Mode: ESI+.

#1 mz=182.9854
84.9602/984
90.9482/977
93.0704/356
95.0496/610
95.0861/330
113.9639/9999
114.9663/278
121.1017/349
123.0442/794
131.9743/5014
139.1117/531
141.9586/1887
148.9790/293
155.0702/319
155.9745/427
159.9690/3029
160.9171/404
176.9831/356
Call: Reads as inorganic or metal-containing ion. Retention time: 2.5 min.

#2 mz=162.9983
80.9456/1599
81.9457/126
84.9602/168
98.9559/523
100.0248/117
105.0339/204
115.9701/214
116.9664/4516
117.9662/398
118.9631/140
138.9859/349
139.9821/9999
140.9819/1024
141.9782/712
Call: Reads as inorganic or metal-containing ion. Retention time: 2.5 min.

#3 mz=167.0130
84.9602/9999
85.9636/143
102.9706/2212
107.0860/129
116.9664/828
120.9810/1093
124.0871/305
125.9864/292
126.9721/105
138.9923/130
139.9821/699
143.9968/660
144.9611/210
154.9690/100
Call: Reads as inorganic or metal-containing ion. Retention time: 2.5 min.

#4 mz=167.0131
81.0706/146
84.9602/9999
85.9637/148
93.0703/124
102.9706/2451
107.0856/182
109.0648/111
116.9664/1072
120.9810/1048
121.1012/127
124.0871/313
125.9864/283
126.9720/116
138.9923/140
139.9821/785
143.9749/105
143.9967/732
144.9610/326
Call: Reads as inorganic or metal-containing ion. Retention time: 2.4 min.

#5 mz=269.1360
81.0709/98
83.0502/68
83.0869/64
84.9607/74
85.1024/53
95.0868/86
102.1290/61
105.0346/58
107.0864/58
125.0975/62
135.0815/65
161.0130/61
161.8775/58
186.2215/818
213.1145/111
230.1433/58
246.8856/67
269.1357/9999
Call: Small ions: 107.0864 C8H11+, 95.0868 C7H11+, 83.0502 C5H7O+, 81.0709 C6H9+. Retention time: 2.6 min.

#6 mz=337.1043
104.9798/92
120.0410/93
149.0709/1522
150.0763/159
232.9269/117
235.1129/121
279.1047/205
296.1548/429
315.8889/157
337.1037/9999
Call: Ion formula C15H22KO6+; adduct and structure open. Another ion of the same compound would help confirm this. Retention time: 2.6 min.

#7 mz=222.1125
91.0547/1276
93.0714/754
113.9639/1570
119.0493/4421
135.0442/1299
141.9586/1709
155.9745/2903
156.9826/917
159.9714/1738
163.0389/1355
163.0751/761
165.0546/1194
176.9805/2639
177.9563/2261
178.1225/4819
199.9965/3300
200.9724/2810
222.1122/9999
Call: Ion formula C12H16NO3+; adduct and structure open. Retention time: 2.6 min.

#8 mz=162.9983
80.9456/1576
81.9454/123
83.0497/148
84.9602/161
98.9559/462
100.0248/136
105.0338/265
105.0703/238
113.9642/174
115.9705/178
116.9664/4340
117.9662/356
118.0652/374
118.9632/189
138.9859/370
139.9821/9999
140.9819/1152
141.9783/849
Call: Reads as inorganic or metal-containing ion. Retention time: 2.6 min.

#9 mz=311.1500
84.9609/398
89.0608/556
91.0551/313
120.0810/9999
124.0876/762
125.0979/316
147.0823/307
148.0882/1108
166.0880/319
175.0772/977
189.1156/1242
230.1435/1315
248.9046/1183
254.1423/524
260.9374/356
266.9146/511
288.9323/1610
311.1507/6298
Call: Small ions: 120.0810 C8H10N+, 89.0608 C4H9O2+. Commonly read as 120.0810 (phenylalanine immonium), though other structures fit. Retention time: 2.4 min.

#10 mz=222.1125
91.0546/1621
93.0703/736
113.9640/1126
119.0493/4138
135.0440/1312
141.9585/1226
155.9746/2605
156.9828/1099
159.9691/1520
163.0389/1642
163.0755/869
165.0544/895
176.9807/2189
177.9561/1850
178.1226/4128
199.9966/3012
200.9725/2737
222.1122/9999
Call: Ion formula C12H16NO3+; adduct and structure open. Retention time: 2.4 min.

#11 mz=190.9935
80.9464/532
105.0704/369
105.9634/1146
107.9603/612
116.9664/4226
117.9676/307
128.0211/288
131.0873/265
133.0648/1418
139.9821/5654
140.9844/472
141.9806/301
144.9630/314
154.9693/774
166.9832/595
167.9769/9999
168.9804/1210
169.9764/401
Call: Reads as inorganic or metal-containing ion. Retention time: 2.5 min.

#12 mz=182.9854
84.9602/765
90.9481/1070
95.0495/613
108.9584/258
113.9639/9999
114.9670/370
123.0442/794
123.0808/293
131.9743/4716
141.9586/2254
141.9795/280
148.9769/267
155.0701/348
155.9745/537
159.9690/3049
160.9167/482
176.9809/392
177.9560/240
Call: Reads as inorganic or metal-containing ion. Retention time: 2.4 min.

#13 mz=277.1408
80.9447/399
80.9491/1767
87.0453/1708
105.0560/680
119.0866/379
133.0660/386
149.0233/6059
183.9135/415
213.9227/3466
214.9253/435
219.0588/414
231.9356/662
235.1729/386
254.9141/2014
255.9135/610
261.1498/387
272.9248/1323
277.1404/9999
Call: Small ions: 119.0866 C9H11+, 87.0453 C4H7O2+. Retention time: 2.6 min.

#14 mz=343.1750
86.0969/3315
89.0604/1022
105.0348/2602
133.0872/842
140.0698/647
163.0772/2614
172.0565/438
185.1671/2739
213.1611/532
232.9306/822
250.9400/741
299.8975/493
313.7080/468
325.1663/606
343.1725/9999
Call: Precursor loses H2O to 325.1663. Small ions: 133.0872 C6H13O3+, 89.0604 C4H9O2+, 86.0969 C5H12N+. Commonly read as 133.0872 (polyethylene glycol unit), 89.0604 (polyethylene glycol unit), 86.0969 (leucine or isoleucine immonium), though other structures fit. Retention time: 2.4 min.

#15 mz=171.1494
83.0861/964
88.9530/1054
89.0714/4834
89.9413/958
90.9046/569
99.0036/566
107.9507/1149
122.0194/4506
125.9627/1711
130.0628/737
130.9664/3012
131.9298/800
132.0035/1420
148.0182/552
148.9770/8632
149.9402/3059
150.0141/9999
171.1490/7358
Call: Best ion formula, uncertain: C9H19N2O+. This spectrum alone may not be enough to confirm it. Some main peaks are unassigned, so the spectrum may be mixed. Retention time: 2.7 min.

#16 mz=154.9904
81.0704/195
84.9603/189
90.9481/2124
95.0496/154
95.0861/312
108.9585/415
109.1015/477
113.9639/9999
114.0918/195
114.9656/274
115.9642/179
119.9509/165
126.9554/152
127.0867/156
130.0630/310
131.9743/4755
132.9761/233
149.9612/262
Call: Probably not a sample metabolite as such: iron adduct ion, FeC4H7N2O+. Retention time: 2.5 min.

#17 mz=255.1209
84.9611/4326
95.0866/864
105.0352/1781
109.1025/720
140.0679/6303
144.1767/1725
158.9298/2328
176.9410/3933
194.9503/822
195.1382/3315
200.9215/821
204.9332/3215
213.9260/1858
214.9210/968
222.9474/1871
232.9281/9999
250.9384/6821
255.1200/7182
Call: Small ions: 95.0866 C7H11+. Retention time: 2.6 min.

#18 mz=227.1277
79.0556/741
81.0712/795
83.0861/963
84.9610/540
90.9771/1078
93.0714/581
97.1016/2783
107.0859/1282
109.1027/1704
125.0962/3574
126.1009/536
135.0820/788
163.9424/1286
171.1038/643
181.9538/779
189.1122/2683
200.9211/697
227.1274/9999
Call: Best ion formula, uncertain: C12H19O4+. This scan alone may not settle the call. Retention time: 2.5 min.

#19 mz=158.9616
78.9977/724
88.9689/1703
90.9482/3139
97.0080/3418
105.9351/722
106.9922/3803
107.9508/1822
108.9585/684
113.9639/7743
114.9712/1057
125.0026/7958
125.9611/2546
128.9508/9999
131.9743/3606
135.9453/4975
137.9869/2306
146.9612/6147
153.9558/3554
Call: Reads as inorganic or metal-containing ion. Retention time: 2.5 min.

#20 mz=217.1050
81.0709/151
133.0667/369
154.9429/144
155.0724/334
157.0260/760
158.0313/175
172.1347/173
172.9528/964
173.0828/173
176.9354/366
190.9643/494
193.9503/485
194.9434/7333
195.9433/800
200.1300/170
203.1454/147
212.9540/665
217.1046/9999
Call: Reads as inorganic or metal-containing ion. Retention time: 2.5 min.

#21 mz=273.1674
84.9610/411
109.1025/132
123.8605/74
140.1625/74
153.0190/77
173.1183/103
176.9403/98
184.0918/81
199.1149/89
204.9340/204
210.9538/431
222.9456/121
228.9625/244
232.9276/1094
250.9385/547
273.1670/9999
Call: Reads as inorganic or metal-containing ion. Retention time: 2.4 min.

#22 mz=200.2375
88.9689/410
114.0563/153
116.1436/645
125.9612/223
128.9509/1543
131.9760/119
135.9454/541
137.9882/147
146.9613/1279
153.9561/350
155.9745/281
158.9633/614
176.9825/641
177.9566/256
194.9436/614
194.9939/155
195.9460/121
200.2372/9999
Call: Reads as inorganic or metal-containing ion. Retention time: 2.4 min.

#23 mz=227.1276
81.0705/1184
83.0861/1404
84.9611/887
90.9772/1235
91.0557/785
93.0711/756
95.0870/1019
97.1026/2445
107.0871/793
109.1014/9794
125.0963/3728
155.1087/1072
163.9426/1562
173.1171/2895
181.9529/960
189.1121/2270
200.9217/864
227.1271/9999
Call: Likely formula C12H18O4 ([M+H]+, ion C12H19O4+). Retention time: 2.6 min.
Assigned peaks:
  81.0705 C6H9+
  83.0861 C6H11+
  93.0711 C7H9+
  109.1014 C8H13+
  125.0963 C8H13O+
  173.1171 C9H17O3+ (loss of C3H2O)
  189.1121 C9H17O4+ (loss of C3H2)
  227.1271 C12H19O4+ (precursor)

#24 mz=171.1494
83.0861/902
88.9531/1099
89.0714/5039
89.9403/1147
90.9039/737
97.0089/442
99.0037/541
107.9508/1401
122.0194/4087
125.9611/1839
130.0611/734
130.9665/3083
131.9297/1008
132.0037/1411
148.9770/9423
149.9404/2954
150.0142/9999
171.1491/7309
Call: Best ion formula, uncertain: C9H19N2O+. This spectrum alone may not be enough to confirm it. Some main peaks are unassigned, so the spectrum may be mixed. Retention time: 2.5 min.

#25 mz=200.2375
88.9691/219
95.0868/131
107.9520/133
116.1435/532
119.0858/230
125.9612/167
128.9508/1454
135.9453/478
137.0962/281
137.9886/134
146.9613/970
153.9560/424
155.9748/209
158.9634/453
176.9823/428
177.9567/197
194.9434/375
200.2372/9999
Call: Reads as inorganic or metal-containing ion. Retention time: 2.5 min.

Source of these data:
Species named by the depositors: Homo sapiens
Instrument: Q Exactive
Preparation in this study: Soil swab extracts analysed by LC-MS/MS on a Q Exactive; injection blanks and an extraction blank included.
Setting: pine forest
Treatment: corpse decomposition
Health: post rupture
Time: 12 days since placement
Material: soil beneath corpse left hip
Study: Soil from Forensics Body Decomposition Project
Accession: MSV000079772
